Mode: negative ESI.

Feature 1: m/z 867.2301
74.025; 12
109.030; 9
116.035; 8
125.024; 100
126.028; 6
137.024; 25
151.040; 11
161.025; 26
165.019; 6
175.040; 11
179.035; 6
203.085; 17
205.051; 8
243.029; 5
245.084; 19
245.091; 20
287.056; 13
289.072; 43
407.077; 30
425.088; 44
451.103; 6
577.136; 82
Small ions: 125.024 C6H5O3-, 116.035 C4H6NO3-, 109.030 C6H5O2-, 74.025 C2H4NO2-. Formula: undetermined. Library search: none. CE 27.5.

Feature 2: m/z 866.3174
121.030; 100 [C7H5O2-]
262.108; 12 [C14H16NO4-]
319.156; 25 [C18H23O5-]
525.214; 59 [C29H33O9-]
866.318; 94 [C45H53ClNO14- (precursor)]
C45H53ClNO14-; most likely C45H53NO14 as [M+Cl]-. No structure assigned. Confidence 0.74. CE 27.5.
Possible structures for C45H53NO14 [M+Cl]- (probability): Cephalomannine, CC=C(C)C(=O)NC(c1ccccc1)C(O)C(=O)OC1CC2(O)C(OC(=O)c3ccccc3)C3C4(OC(C)=O)COC4CC(O)C3(C)C(=O)C(OC(C)=O)C(=C1C)C2(C)C: 27% | Larotaxel, CC(=O)OC1C(=O)C23CC2CC2OCC2(OC(C)=O)C3C(OC(=O)c2ccccc2)C2(O)CC(OC(=O)C(O)C(NC(=O)OC(C)(C)C)c3ccccc3)C(C)=C1C2(C)C: 12% | CC(=O)OC1C(=O)C2(C)C(O)CC3OCC3(OC(C)=O)C2C(OC(=O)c2ccccc2)C2(O)CC(OC(=O)C(O)C(NC(=O)C3CCC3)c3ccccc3)C(C)=C1C2(C)C: 9% | CC(=O)OC1C(=O)C2(C)C(O)CC3OCC3(OC(C)=O)C2C(OC(=O)c2ccccc2)C2(O)CC(OC(=O)C(O)C(C=C(C)C)NC(=O)c3ccccc3)C(C)=C1C2(C)C: 9% | something else: 43%

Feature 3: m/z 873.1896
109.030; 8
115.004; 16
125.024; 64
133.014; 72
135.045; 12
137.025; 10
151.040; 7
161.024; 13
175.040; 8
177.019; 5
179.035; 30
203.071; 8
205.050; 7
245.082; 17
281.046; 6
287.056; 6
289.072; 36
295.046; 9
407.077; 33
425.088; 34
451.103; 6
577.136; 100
Small ions: 151.040 C8H7O3-, 125.024 C6H5O3-, 115.004 C4H3O4-, 109.030 C6H5O2-. Formula: undetermined. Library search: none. CE 27.5.

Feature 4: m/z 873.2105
71.014; 11 [C3H3O2-]
115.004; 13 [C4H3O4-]
119.050; 33 [C8H7O-]
133.014; 66 [C4H5O5-]
163.040; 100 [C9H7O3-]
279.051; 26 [C13H11O7-]
284.033; 46 [C15H8O6-•]
285.040; 51 [C15H9O6-]
593.152; 71 [C27H29O15-]
Best ion formula, uncertain: C40H41O22-. Confidence 0.78. CE 27.5.

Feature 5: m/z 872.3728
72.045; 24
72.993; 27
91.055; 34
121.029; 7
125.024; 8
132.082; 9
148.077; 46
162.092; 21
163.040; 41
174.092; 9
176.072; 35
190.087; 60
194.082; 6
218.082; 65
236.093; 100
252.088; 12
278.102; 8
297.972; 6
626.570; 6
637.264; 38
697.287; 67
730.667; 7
Small ions: 132.082 C9H10N-, 121.029 C7H5O2-, 91.055 C7H7-, 72.993 C2HO3-, 72.045 C3H6NO-. Formula: undetermined. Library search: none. CE 27.5.

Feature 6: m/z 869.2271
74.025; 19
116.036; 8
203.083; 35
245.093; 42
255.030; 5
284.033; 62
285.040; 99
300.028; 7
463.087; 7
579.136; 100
Small ions: 116.036 C4H6NO3-, 74.025 C2H4NO2-. Commonly read as 74.025 (glycinate), though other structures fit. Formula: undetermined. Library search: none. CE 27.5.

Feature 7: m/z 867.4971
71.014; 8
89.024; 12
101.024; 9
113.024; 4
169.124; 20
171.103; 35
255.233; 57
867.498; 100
Small ions: 171.103 C9H15O3-, 169.124 C10H17O2-, 113.024 C5H5O3-, 101.024 C4H5O3-, 89.024 C3H5O3-, 71.014 C3H3O2-. Commonly read as 89.024 (lactate), though other structures fit. Formula: undetermined. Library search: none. CE 27.5.

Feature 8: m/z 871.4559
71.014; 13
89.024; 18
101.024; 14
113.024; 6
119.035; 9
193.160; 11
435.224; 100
Possibly a dimer of the ion at 435.224. Small ions: 119.035 C4H7O4-, 113.024 C5H5O3-, 101.024 C4H5O3-, 89.024 C3H5O3-, 71.014 C3H3O2-. Commonly read as 89.024 (lactate), though other structures fit. Formula: undetermined. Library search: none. CE 27.5.

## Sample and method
Species named by the depositors: Taxus wallichiana var. chinensis
Acquired on: Q Exactive
Dataset: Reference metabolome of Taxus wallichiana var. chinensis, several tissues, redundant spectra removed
